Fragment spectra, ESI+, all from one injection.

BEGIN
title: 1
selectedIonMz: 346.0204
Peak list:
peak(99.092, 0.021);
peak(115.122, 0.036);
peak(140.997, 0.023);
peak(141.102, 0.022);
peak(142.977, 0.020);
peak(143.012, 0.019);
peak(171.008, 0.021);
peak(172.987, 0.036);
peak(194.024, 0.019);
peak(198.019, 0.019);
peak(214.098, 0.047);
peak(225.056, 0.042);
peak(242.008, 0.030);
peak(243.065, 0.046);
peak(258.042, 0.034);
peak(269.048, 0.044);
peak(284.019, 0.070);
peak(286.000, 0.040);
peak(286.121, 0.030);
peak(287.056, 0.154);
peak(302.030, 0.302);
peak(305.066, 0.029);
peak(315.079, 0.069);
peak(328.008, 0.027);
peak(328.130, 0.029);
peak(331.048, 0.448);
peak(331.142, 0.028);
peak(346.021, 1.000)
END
Neutral losses: CO2 to 302.030. Small ions: 115.122 C6H15N2+. tR 23 s.

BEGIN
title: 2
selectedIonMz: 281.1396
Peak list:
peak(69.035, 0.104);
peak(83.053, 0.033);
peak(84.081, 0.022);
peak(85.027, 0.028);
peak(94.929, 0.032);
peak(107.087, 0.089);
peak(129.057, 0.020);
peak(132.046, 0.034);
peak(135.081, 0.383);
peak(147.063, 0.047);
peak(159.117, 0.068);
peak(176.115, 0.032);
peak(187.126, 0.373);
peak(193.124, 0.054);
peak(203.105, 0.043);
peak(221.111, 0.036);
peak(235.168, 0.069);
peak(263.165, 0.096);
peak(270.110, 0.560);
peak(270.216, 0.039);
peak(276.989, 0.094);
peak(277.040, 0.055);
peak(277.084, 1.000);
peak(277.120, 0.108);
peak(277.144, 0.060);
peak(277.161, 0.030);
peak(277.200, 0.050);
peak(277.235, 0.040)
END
The ion is C15H21O5+. This scan alone may not settle the call. Some main peaks are unassigned, so the spectrum may be mixed. tR 32 s.

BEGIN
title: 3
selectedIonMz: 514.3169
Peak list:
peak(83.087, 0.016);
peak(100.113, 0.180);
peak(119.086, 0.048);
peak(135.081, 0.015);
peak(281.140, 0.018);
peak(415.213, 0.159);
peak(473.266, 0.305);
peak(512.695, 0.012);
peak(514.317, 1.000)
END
Small ions: 119.086 C9H11+, 100.113 C6H14N+. tR 36 s.

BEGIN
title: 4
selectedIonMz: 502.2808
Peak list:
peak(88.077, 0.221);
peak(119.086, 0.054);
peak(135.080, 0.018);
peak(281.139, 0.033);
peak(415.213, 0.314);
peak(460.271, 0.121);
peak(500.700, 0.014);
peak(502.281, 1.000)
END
Neutral losses: C2H2O to 460.271. Small ions: 119.086 C9H11+. tR 37 s.

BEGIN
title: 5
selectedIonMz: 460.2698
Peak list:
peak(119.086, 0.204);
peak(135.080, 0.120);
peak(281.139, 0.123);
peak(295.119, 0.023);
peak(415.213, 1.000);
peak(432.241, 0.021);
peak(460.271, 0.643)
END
Ion formula probably C26H38NO6+. tR 48 s.
Annotated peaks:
- 460.271: precursor
- 415.213: C24H31O6+ loss of C2H7N
- 281.139: C15H21O5+ loss of C11H17NO
- 135.080: C9H11O+
- 119.086: C9H11+

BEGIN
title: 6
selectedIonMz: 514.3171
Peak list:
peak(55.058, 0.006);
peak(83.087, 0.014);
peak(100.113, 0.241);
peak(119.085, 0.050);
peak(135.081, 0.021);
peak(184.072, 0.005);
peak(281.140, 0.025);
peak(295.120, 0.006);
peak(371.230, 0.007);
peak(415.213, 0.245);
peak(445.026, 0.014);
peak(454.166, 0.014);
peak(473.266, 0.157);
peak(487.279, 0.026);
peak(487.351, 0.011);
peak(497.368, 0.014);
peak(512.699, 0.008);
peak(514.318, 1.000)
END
Small ions: 119.085 C9H11+, 100.113 C6H14N+, 83.087 C6H11+. tR 56 s.

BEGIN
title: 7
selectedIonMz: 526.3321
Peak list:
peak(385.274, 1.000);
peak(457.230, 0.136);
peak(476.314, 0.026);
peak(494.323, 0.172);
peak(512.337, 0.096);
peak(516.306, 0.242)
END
Ion formula probably C28H49NO6P+. Another ion of the same compound would help confirm this. tR 75 s.

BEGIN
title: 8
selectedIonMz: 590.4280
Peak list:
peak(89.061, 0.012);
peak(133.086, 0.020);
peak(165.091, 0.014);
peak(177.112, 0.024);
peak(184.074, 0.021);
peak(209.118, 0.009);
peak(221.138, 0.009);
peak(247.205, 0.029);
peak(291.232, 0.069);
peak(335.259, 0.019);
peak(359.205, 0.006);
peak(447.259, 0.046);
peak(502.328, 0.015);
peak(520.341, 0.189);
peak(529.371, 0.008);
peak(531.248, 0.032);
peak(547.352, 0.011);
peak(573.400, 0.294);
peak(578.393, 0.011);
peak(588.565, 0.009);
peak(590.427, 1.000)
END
[M+NH4]+ of C31H56O9; a weak lead is CCCCCCCCCc1ccc(OCCOCCOCCOCCOCCOCCOCCOCCO)cc1 or something close to it. This scan alone may not settle the call. tR 85 s.
Annotated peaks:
- 590.427: precursor
- 573.400: C31H57O9+ loss of NH3
- 447.259: C22H39O9+ loss of C9H21N
- 291.232: C19H31O2+
- 247.205: C17H27O+
- 165.091: C10H13O2+
Structure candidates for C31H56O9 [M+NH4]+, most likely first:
- CCCCCCCCCc1ccc(OCCOCCOCCOCCOCCOCCOCCOCCO)cc1: 35%
- CCCCCCC(C)(C)c1ccc(OCCOCCOCCOCCOCCOCCOCCOCCO)cc1: 9%
- CCCCC(CCCC)c1ccc(OCCOCCOCCOCCOCCOCCOCCOCCO)cc1: 3%
- CCC(C)CCC(CC)c1ccc(OCCOCCOCCOCCOCCOCCOCCOCCO)cc1: 3%
- not listed: 50%

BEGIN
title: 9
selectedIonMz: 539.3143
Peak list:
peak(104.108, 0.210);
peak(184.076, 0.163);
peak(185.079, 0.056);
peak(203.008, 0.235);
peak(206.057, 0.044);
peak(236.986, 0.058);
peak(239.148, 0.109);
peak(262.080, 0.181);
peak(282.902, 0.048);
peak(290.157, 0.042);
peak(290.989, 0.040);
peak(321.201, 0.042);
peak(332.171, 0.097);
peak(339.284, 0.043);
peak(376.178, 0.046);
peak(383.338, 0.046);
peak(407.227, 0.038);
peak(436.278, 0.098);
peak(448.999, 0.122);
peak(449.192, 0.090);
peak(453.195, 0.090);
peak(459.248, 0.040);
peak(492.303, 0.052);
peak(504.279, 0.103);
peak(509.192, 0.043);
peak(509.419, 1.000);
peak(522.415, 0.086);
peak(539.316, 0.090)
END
Neutral losses: H2O + NH3 to 504.279. Small ions: 104.108 C5H14NO+. Commonly read as 104.108 (choline), though other structures fit. tR 105 s.

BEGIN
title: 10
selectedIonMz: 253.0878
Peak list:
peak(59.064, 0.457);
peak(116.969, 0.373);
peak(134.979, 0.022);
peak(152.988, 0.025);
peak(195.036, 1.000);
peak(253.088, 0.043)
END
Ion formula probably C16H13O3+. Possibly formed in the source. Some main peaks are unassigned, so the spectrum may be mixed. tR 131 s.

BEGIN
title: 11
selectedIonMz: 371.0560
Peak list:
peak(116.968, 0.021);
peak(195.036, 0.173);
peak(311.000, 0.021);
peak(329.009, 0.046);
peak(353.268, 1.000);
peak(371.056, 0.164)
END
Likely metal adduct ion. This scan alone may not settle the call. tR 162 s.

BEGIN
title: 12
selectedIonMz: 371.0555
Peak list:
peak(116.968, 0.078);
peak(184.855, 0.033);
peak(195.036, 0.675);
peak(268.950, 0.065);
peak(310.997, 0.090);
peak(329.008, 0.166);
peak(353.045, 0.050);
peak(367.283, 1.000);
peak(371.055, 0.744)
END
Likely metal adduct ion. This scan alone may not settle the call. tR 190 s.

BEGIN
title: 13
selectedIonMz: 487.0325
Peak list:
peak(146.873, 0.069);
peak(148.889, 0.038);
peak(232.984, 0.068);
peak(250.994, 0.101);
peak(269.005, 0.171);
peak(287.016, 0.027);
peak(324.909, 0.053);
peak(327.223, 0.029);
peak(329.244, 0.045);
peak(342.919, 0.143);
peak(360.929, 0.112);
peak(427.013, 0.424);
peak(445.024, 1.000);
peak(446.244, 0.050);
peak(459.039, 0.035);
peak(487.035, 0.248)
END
Neutral losses: C2H2O to 445.024, C2H4O2 to 427.013. Candidate ion formulas, none certain: C11H20O19P+ (77% of fragment height). tR 199 s.

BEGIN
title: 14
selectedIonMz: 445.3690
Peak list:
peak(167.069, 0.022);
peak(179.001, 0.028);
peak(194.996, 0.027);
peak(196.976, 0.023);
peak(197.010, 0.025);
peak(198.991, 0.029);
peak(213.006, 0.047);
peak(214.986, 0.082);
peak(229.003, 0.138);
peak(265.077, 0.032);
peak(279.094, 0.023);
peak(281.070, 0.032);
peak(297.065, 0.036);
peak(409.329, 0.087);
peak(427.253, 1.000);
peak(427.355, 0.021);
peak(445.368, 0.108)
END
Ion formula probably C29H49O3+. This scan alone may not settle the call. Some main peaks are unassigned, so the spectrum may be mixed. tR 276 s.

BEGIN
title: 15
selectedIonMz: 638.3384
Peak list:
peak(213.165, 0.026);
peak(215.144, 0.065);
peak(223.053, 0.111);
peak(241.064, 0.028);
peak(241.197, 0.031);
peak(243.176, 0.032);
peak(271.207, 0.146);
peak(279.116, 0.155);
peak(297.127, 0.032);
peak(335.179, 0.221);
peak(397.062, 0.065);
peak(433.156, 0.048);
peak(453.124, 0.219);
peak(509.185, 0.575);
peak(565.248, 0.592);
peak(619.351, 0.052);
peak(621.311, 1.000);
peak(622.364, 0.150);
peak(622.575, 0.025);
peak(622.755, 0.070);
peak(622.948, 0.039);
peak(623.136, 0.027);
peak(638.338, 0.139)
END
Ion formula probably C33H54NO7P2+. tR 283 s.
Annotated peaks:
- 638.338: precursor
- 621.311: C33H51O7P2+ loss of NH3
- 565.248: C29H43O7P2+ loss of C4H11N
- 509.185: C25H35O7P2+ loss of C8H19N
- 453.124: C21H27O7P2+ loss of C12H27N
- 433.156: C19H31O7P2+
- 397.062: C17H19O7P2+
- 271.207: C19H27O+
- 223.053: C11H12O3P+
- 215.144: C15H19O+
Structure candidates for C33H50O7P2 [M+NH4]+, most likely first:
- CC(C)(C)c1ccc(OP2OCC3(CO2)COP(=O)(Oc2ccc(C(C)(C)C)cc2C(C)(C)C)OC3)c(C(C)(C)C)c1: 39%
- not listed: 61%

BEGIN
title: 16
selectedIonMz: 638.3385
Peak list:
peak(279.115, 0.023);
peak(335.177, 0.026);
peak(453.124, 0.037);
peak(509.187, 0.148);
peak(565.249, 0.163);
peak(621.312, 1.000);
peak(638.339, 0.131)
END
Ion formula probably C33H54NO7P2+. tR 297 s.
Annotated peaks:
- 638.339: precursor
- 621.312: C33H51O7P2+ loss of NH3
- 565.249: C29H43O7P2+ loss of C4H11N
- 509.187: C25H35O7P2+ loss of C8H19N
Structure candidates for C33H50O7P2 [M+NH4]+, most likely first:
- CC(C)(C)c1ccc(OP2OCC3(CO2)COP(=O)(Oc2ccc(C(C)(C)C)cc2C(C)(C)C)OC3)c(C(C)(C)C)c1: 39%
- not listed: 61%

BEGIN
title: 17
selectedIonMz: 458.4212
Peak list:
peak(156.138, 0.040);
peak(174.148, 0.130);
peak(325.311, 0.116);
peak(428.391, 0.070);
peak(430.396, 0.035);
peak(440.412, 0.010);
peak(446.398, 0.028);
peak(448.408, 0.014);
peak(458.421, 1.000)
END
Ion formula probably C27H56NO4+. tR 302 s.
Annotated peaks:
- 458.421: precursor
- 440.412: C27H54NO3+ loss of H2O
- 325.311: C21H41O2+ loss of C6H15NO2
- 174.148: C9H20NO2+
- 156.138: C9H18NO+

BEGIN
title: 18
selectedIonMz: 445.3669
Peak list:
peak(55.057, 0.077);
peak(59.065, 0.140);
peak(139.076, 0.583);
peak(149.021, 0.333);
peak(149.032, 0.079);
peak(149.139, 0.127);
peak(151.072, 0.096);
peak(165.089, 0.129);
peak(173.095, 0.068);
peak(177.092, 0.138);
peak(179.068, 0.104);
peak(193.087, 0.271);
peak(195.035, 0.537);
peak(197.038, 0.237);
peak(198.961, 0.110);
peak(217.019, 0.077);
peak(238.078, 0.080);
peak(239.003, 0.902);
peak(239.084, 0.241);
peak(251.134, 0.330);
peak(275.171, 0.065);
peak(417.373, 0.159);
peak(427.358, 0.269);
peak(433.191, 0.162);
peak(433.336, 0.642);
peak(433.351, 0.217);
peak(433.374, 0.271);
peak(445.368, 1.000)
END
Ion formula probably C29H49O3+. This spectrum alone may not be enough to confirm it. tR 313 s.

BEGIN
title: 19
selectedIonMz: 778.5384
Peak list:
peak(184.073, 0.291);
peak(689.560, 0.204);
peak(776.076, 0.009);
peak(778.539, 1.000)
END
Likely formula C44H76NO8P ([M+H]+, ion C44H77NO8P+). Class: Glycerophospholipids. tR 328 s.
Annotated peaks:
- 778.539: precursor
- 184.073: C5H15NO4P+

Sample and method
Organism: Mus musculus
This injection: time: 10.4 months of age; treatment: western diet (maternal); method: QTOF positive mode; material: plasma
Dataset: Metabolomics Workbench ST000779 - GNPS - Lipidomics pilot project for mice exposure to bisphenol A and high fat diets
